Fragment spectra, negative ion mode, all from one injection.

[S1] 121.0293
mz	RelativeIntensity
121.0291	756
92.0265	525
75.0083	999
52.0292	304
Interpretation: Composition C7H5O2-; not identified further. This scan alone may not settle the call. Some main peaks are unassigned, so the spectrum may be mixed. It comes off at 398 s. Energy setting: 35.

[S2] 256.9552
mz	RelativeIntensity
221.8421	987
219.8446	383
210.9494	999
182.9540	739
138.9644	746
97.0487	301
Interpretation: Reads as inorganic or metal-containing ion. It comes off at 398 s. Energy setting: 35.

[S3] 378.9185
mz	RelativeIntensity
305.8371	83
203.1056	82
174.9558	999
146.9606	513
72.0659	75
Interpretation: Reads as inorganic or metal-containing ion. It comes off at 398 s. Energy setting: 35.

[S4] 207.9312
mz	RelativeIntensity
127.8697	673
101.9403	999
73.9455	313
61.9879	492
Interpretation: Reads as inorganic or metal-containing ion. It comes off at 399 s. Energy setting: 35.

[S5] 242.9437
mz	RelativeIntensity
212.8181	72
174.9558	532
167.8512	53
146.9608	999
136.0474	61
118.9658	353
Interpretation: Reads as inorganic or metal-containing ion. This scan alone may not settle the call. It comes off at 399 s. Energy setting: 35.

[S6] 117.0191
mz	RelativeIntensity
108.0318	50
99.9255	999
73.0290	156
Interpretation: Composition C4H5O4-; not identified further. This scan alone may not settle the call. Some main peaks are unassigned, so the spectrum may be mixed. The spectrum may be mixed. It comes off at 399 s. Energy setting: 35.

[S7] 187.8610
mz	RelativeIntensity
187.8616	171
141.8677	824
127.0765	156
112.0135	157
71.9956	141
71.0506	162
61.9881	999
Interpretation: Reads as inorganic or metal-containing ion. This scan alone may not settle the call. It comes off at 399 s. Energy setting: 35.

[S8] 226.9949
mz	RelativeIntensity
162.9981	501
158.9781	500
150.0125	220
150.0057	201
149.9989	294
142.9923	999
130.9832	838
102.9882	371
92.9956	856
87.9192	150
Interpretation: Ion formula probably C5H2F7O2-. This spectrum alone may not be enough to confirm it. Some main peaks are unassigned, so the spectrum may be mixed. The spectrum may be mixed. It comes off at 400 s. Energy setting: 35.

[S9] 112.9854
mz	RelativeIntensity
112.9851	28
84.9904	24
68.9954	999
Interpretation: Tentatively Trifluoroacetic acid, O=C(O)C(F)(F)F (C2HF3O2, [M-H]-). It comes off at 400 s. Energy setting: 35.
Ranked candidates for C2HF3O2 [M-H]-: 51% Trifluoroacetic acid, O=C(O)C(F)(F)F; 49% none of these
Peak assignments: 112.9851 = precursor; 68.9954 = CF3- (CO2 lost)

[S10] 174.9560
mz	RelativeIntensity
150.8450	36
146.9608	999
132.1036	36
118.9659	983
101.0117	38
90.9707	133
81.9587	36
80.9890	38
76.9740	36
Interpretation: Probably not a sample metabolite as such: calcium adduct ion, CaC3H3O6-. It comes off at 400 s. Energy setting: 35.

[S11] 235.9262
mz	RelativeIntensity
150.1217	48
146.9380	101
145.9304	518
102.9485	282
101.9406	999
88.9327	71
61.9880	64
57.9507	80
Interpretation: Reads as inorganic or metal-containing ion. It comes off at 400 s. Energy setting: 35.

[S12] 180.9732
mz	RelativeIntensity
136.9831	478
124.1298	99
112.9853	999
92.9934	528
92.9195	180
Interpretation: Reads as inorganic or metal-containing ion. It comes off at 401 s. Energy setting: 35.

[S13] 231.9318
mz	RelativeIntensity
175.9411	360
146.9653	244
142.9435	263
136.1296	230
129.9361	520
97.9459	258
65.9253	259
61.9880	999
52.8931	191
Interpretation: Reads as inorganic or metal-containing ion. It comes off at 401 s. Energy setting: 35.

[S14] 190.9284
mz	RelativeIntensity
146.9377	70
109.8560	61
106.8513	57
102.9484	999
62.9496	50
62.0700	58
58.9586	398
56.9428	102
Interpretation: Reads as inorganic or metal-containing ion. It comes off at 401 s. Energy setting: 35.

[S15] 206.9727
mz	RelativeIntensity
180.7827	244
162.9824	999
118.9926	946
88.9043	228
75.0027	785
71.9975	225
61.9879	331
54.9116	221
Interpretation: Reads as inorganic or metal-containing ion. This scan alone may not settle the call. It comes off at 401 s. Energy setting: 35.

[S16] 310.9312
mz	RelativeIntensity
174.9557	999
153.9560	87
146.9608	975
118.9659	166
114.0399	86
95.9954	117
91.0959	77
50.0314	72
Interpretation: Reads as inorganic or metal-containing ion. It comes off at 401 s. Energy setting: 35.

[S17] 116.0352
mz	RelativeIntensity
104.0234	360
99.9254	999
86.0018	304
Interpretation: Ion formula probably C4H6NO3-. This scan alone may not settle the call. Some main peaks are unassigned, so the spectrum may be mixed. The spectrum may be mixed. It comes off at 401 s. Energy setting: 35.

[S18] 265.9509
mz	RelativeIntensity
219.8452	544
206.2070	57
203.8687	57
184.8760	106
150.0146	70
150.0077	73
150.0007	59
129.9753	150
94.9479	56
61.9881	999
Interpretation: Probably not a sample metabolite as such: salt cluster ion, C3H3NO9Na3-. It comes off at 402 s. Energy setting: 35.

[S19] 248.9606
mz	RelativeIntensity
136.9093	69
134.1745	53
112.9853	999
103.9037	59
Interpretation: Reads as inorganic or metal-containing ion. It comes off at 402 s. Energy setting: 35.

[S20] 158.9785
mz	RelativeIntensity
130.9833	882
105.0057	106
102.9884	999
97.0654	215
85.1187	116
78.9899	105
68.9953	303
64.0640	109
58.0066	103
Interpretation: Precursor loses CO to 130.9833. It comes off at 402 s. Energy setting: 35.

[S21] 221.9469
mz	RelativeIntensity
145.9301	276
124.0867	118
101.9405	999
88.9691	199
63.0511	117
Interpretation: Probably not a sample metabolite as such: iron adduct ion, FeC4H6O7-. It comes off at 402 s. Energy setting: 35.

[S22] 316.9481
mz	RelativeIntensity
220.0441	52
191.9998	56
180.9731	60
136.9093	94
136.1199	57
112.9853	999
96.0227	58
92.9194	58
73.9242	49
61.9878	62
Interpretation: Reads as inorganic or metal-containing ion. It comes off at 403 s. Energy setting: 35.

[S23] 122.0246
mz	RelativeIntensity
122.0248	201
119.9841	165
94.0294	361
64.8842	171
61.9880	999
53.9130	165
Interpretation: Ion formula probably C6H4NO2-. This scan alone may not settle the call. Some main peaks are unassigned, so the spectrum may be mixed. It comes off at 403 s. Energy setting: 35.

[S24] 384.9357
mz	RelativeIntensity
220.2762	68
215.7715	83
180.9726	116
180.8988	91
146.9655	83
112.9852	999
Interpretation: Reads as inorganic or metal-containing ion. It comes off at 403 s. Energy setting: 35.

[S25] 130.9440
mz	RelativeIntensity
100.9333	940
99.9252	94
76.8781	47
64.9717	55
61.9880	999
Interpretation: Reads as inorganic or metal-containing ion. The spectrum may be mixed. It comes off at 403 s. Energy setting: 35.

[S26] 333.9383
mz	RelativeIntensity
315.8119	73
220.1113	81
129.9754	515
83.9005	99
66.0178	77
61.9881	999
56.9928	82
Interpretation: Probably not a sample metabolite as such: salt cluster ion, C4NO7F6Na2-. This scan alone may not settle the call. It comes off at 403 s. Energy setting: 35.

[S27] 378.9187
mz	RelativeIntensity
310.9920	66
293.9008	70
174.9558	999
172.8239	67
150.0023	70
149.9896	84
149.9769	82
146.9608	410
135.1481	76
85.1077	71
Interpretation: Reads as inorganic or metal-containing ion. It comes off at 403 s. Energy setting: 35.

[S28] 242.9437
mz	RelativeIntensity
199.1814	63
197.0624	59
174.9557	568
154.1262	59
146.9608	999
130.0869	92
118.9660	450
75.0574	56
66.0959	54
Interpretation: Reads as inorganic or metal-containing ion. This scan alone may not settle the call. It comes off at 404 s. Energy setting: 35.

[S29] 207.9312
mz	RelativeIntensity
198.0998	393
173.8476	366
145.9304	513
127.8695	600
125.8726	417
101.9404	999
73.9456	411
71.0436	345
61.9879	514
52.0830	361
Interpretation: Reads as inorganic or metal-containing ion. It comes off at 405 s. Energy setting: 35.

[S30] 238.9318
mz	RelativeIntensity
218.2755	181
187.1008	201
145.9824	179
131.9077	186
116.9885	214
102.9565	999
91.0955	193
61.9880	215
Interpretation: Reads as inorganic or metal-containing ion. This scan alone may not settle the call. It comes off at 405 s. Energy setting: 35.

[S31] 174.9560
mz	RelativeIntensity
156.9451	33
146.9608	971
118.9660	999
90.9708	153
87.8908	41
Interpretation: Probably not a sample metabolite as such: calcium adduct ion, CaC3H3O6-. It comes off at 406 s. Energy setting: 35.

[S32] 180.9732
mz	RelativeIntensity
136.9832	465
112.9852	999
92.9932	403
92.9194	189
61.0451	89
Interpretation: Likely Trifluoroacetic acid, O=C(O)C(F)(F)F (C2HF3O2, [M-H+HCOONa]-). This ion alone may not settle the call. It comes off at 406 s. Energy setting: 35.
Peak assignments: 136.9832 = C2HF3NaO2- (CO2 lost); 112.9852 = C2F3O2- (CHNaO2 lost)

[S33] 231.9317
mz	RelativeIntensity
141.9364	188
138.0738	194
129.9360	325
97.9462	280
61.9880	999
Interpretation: Reads as inorganic or metal-containing ion. This scan alone may not settle the call. It comes off at 406 s. Energy setting: 35.

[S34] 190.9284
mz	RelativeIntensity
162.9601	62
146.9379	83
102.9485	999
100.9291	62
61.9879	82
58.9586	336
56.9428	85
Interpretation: Reads as inorganic or metal-containing ion. It comes off at 406 s. Energy setting: 35.

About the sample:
Species: Vibrio cholerae
Mass spectrometer: Thermo Fusion Orbitrap
Study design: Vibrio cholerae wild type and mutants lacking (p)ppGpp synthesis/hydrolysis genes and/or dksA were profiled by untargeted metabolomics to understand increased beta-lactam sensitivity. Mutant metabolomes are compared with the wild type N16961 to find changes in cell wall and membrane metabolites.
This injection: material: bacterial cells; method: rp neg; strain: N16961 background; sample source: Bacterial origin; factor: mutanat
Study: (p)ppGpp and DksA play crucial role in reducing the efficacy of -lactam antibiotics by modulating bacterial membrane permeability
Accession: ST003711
